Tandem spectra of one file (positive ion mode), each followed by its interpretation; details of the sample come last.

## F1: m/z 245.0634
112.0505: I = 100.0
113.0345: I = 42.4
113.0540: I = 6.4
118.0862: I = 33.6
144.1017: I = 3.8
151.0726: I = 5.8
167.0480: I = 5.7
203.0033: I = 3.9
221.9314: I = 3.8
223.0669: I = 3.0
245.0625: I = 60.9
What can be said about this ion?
Fragments with one fitting formula: 113.0345 C4H5N2O2+, 112.0505 C4H6N3O+. Formula: undetermined. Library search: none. tR 0.3 min.

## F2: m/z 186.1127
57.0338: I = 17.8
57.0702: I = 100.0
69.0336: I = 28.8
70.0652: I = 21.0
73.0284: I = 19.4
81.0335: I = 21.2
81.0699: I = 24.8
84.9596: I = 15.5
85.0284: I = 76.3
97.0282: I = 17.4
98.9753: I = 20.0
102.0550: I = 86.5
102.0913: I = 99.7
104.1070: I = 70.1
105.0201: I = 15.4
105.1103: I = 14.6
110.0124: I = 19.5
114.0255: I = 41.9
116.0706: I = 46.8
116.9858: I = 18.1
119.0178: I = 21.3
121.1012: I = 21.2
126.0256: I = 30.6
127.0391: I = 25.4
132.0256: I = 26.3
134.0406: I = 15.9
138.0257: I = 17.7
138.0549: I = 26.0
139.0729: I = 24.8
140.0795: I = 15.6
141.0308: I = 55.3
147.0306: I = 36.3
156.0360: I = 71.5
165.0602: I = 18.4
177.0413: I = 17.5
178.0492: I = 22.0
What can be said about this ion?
Ion formula probably C9H16NO3+. A better scan would help confirm this. (p = 0.81). tR 0.2 min.
Peak formulas, by exact mass: 57.0338 C3H5O+; 57.0702 C4H9+; 69.0336 C4H5O+; 70.0652 C4H8N+; 73.0284 C3H5O2+; 81.0335 C5H5O+; 81.0699 C6H9+; 85.0284 C4H5O2+; 97.0282 C5H5O2+; 102.0550 C4H8NO2+; 102.0913 C5H12NO+; 104.1070 C5H14NO+; 116.0706 C5H10NO2+; 127.0391 C6H7O3+; 138.0549 C7H8NO2+

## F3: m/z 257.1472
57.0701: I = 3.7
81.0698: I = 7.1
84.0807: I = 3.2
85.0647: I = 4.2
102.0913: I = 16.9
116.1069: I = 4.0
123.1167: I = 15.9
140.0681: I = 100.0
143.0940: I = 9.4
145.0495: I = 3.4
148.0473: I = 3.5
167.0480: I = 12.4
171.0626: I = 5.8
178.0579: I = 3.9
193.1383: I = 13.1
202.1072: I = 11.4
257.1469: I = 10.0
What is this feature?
Ion formula C10H22N2NaO4+; adduct and structure open. A better scan would help confirm this. (p = 0.90). tR 0.2 min.
Peak formulas, by exact mass: 81.0698 C6H9+; 85.0647 C5H9O+; 102.0913 C5H12NO+; 123.1167 C9H15+; 140.0681 C5H11NNaO2+; 171.0626 C6H12NaO4+; 202.1072 C9H16NO4+; 257.1469 precursor

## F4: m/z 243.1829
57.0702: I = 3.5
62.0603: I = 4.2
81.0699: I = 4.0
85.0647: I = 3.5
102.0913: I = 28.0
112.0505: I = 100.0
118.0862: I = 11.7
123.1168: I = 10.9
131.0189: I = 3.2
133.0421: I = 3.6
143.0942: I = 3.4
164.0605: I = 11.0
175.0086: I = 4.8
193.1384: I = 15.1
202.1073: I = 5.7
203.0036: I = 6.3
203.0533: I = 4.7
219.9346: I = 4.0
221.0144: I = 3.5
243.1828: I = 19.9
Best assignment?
Fragments with one fitting formula: 123.1168 C9H15+, 118.0862 C5H12NO2+, 112.0505 C4H6N3O+, 102.0913 C5H12NO+. Formula: undetermined. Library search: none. tR 0.3 min.

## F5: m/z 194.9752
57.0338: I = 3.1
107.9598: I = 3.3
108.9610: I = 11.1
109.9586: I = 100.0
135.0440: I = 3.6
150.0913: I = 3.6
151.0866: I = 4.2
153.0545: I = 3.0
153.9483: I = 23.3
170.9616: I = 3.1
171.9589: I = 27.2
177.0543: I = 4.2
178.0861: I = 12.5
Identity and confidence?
Likely inorganic or metal-containing ion. (p = 0.80). tR 0.3 min.

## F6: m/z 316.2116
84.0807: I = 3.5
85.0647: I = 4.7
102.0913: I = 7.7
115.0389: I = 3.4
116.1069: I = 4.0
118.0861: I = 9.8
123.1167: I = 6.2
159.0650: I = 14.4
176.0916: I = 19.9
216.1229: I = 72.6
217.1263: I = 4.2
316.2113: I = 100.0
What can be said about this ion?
[M+H]+ of C16H29NO5; best candidate, uncertain: COC(=O)CCC(=O)OCCN1C(C)(C)CC(O)CC1(C)C. (p = 0.65). tR 0.3 min.
Peak formulas, by exact mass: 84.0807 C5H10N+; 85.0647 C5H9O+; 102.0913 C5H12NO+; 115.0389 C5H7O3+; 116.1069 C6H14NO+; 118.0861 C5H12NO2+; 123.1167 C9H15+; 159.0650 C7H11O4+; 176.0916 C7H14NO4+; 216.1229 C10H18NO4+; 316.2113 precursor
Ranked candidates for C16H29NO5 [M+H]+: COC(=O)CCC(=O)OCCN1C(C)(C)CC(O)CC1(C)C 65%; C=C(CC(=O)OC)OOCCN1C(C)(C)CC(O)CC1(C)C 6%; COC(=O)CCC(=O)OCCN1C(C)(C)CCC(O)C1(C)C 3%; none of these 26%

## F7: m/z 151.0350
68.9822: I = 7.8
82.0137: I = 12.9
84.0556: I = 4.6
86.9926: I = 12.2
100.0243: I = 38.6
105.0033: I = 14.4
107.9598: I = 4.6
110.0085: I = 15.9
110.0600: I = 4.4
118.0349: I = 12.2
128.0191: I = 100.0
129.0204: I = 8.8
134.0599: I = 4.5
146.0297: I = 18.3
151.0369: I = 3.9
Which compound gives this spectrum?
Probably not a sample metabolite as such: magnesium adduct ion, MgC5H7N2O2+. (p = 0.79). tR 0.3 min.

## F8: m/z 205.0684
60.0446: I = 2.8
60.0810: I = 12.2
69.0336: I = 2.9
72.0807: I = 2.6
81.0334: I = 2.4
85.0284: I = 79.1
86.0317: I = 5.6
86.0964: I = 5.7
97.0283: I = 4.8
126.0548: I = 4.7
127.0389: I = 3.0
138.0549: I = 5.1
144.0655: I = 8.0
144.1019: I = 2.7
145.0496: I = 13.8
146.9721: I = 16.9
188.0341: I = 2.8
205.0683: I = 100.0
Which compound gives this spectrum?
Likely Mannitol, OCC(O)C(O)C(O)C(O)CO or a close isomer (C6H14O6, [M+Na]+). Class: Organooxygen compounds. (p = 0.88). tR 0.3 min.
Peak formulas, by exact mass: 85.0284 C4H5O2+; 97.0283 C5H5O2+; 145.0496 C6H9O4+; 205.0683 precursor
Ranked candidates for C6H14O6 [M+Na]+: Mannitol, OCC(O)C(O)C(O)C(O)CO 88%; none of these 12%

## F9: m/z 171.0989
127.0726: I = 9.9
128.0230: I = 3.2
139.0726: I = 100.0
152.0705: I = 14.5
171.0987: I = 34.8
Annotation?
Likely 2-N-(methoxymethyl)-1,3,5-triazine-2,4,6-triamine, COCNc1nc(N)nc(N)n1 (C5H10N6O, [M+H]+). Class: Triazines. (p = 0.73). tR 0.3 min.
Ranked candidates for C5H10N6O [M+H]+: 2-N-(methoxymethyl)-1,3,5-triazine-2,4,6-triamine, COCNc1nc(N)nc(N)n1 73%; none of these 27%

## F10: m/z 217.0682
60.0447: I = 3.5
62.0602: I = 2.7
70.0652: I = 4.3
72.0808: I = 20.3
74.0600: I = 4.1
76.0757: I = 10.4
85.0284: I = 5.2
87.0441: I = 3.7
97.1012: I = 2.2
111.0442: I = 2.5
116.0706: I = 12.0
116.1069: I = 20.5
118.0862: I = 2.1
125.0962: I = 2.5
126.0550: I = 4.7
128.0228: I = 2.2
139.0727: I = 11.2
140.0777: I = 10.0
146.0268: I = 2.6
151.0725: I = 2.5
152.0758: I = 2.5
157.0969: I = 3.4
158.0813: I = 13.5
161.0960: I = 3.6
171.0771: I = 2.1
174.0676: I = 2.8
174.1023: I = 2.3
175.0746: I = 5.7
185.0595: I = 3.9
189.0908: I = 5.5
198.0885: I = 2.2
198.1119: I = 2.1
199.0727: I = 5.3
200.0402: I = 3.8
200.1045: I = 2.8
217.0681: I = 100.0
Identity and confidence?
Fragments with one fitting formula: 126.0550 C6H8NO2+, 87.0441 C4H7O2+, 74.0600 C3H8NO+, 70.0652 C4H8N+, 62.0602 C2H8NO+, 60.0447 C2H6NO+. Often a marker: 70.0652 (proline immonium); isomers are possible. Formula: undetermined. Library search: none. tR 0.3 min.

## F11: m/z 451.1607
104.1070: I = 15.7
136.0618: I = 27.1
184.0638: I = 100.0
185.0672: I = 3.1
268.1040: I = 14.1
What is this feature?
Fragments with one fitting formula: 136.0618 C5H6N5+, 104.1070 C5H14NO+. Often a marker: 136.0618 (protonated adenine), 104.1070 (choline); isomers are possible. Formula: undetermined. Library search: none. tR 0.3 min.

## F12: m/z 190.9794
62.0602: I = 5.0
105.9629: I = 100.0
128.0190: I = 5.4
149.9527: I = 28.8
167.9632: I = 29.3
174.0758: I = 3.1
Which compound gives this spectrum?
Likely inorganic or metal-containing ion. (p = 0.80). tR 0.3 min.

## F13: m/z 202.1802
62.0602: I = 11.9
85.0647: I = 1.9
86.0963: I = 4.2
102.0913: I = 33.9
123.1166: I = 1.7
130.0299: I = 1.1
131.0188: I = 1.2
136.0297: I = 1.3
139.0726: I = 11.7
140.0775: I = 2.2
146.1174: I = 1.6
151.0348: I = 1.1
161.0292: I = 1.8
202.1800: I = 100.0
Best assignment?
Likely 4-Hydroxy-1-(2-hydroxyethyl)-2,2,6,6-tetramethylpiperidine, CC1(C)CC(O)CC(C)(C)N1CCO (C11H23NO2, [M+H]+). Class: Piperidines. (p = 0.74). tR 0.3 min.
Peak formulas, by exact mass: 62.0602 C2H8NO+; 85.0647 C5H9O+; 86.0963 C5H12N+; 102.0913 C5H12NO+; 123.1166 C9H15+; 146.1174 C7H16NO2+; 202.1800 precursor
Ranked candidates for C11H23NO2 [M+H]+: 4-Hydroxy-1-(2-hydroxyethyl)-2,2,6,6-tetramethylpiperidine, CC1(C)CC(O)CC(C)(C)N1CCO 74%; 1-(2-hydroxyethyl)-2,2,5,6-tetramethylpiperidin-4-ol, CC1C(O)CC(C)(C)N(CCO)C1C 4%; 1-(2-hydroxyethyl)-2,2,5,5-tetramethylpiperidin-4-ol, CC1(C)CN(CCO)C(C)(C)CC1O 4%; none of these 18%

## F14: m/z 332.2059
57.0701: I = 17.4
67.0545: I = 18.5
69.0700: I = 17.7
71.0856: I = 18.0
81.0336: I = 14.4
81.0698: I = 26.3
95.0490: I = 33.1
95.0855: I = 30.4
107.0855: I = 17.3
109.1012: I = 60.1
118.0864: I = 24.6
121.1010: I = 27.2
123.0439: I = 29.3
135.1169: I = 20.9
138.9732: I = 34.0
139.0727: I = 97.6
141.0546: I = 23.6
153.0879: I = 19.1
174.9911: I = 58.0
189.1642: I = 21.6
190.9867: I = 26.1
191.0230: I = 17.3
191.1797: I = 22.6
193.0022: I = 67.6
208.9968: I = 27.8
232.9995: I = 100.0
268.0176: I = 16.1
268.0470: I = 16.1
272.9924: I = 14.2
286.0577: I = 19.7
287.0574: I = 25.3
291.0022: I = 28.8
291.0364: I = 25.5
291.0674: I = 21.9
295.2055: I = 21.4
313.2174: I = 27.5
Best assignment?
Ion formula probably C16H30NO6+. A better scan would help confirm this. Much of the strong signal is not assigned to this ion. tR 0.4 min.

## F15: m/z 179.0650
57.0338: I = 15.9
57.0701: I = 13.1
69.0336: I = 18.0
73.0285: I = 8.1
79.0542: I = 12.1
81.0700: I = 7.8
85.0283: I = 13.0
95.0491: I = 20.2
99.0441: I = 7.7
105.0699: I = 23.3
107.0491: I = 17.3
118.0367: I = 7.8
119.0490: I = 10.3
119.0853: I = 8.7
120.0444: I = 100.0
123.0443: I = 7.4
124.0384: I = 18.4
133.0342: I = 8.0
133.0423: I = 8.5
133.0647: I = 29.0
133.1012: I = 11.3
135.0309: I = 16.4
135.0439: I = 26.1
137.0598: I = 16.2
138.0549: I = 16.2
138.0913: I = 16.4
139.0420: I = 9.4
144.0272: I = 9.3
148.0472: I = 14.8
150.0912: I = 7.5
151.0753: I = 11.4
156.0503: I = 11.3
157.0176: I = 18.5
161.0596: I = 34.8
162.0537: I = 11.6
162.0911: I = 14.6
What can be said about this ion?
Fragments with one fitting formula: 119.0853 C9H11+, 105.0699 C8H9+, 79.0542 C6H7+, 73.0285 C3H5O2+. Formula: undetermined. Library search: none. tR 0.3 min.

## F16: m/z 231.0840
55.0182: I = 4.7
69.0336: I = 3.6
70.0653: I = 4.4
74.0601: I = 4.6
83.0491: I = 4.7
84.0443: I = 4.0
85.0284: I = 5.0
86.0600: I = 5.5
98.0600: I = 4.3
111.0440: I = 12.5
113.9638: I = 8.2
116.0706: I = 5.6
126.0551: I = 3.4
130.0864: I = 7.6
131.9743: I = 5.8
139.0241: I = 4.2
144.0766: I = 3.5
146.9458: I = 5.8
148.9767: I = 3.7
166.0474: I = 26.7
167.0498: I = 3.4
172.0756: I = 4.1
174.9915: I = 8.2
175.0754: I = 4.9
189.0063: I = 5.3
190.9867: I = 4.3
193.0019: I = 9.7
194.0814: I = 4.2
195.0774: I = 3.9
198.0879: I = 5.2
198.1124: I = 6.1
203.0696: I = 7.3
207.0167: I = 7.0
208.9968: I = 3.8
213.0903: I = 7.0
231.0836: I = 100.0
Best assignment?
Fragments with one fitting formula: 126.0551 C6H8NO2+, 98.0600 C5H8NO+, 86.0600 C4H8NO+, 84.0443 C4H6NO+, 74.0601 C3H8NO+, 70.0653 C4H8N+, 69.0336 C4H5O+, 55.0182 C3H3O+. Often a marker: 84.0443 (glutamate or glutamine fragment), 70.0653 (proline immonium); isomers are possible. Formula: undetermined. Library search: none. tR 0.3 min.

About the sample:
Organism or sample type: Alternaria
Mass spectrometer: Q Exactive
Study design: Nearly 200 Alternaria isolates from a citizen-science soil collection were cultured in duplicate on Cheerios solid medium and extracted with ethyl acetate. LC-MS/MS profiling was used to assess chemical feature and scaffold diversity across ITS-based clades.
Time: 3 weeks
Extract: ethyl acetate
Material: fungal culture extract
Method: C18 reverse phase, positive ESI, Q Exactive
Title: Chemical and Genetic Fungal Diversity
Tags: LCMS, ALTERNARIA
Repository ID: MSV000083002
